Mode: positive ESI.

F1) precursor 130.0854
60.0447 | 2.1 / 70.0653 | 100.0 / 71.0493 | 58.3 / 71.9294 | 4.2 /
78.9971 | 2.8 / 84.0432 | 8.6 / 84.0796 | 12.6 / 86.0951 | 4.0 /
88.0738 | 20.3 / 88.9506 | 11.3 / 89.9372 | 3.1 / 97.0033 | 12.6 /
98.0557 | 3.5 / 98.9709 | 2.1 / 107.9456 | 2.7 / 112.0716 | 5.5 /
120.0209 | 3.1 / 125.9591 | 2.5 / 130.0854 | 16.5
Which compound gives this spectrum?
Losses from the precursor: C2H2O to 88.0738, CH2O2 to 84.0796. Small ions: 71.0493 C4H7O+, 70.0653 C4H8N+. Often a marker: 70.0653 (proline immonium); isomers are possible. tR 3.6 min.

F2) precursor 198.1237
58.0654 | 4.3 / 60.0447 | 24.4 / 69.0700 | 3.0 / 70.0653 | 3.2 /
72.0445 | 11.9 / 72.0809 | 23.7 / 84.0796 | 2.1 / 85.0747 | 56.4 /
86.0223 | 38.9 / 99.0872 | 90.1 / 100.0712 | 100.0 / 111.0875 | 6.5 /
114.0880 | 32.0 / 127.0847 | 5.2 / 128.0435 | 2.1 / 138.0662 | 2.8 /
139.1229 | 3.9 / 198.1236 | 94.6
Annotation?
Small ions: 72.0809 C4H10N+, 72.0445 C3H6NO+. tR 2.9 min.

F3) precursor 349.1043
86.0952 | 4.4 = C5H12N+ / 142.0863 | 3.8 / 148.0039 | 61.7 = C2H7NNaO3S+ / 184.0969 | 2.3 /
190.0144 | 11.0 = C4H9NNaO4S+ / 219.0410 | 100.0 = C5H12N2NaO4S+ / 224.0893 | 14.0 = C9H15NNaO4+ / 229.0253 | 5.2 = C6H10N2NaO4S+ /
331.0934 | 21.3 / 349.1039 | 17.9 = C11H22N2NaO7S+ (precursor)
Best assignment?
Tentatively CC(C)(CO)C(O)C(=O)NCCC(=O)NCCS(=O)(=O)O (C11H22N2O7S, [M+Na]+). Likely class: Carboxylic acids and derivatives. tR 3.2 min.
Candidates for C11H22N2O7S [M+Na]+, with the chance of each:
- CC(C)(CO)C(O)C(=O)NCCC(=O)NCCS(=O)(=O)O 0.67
- none of these 0.33

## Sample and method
Organism: Caenorhabditis elegans
Mass spectrometer: Q Exactive HF
This injection: genotype: cest-33 mutant; method: positive ion mode; material: spent medium (exo-metabolome)
Data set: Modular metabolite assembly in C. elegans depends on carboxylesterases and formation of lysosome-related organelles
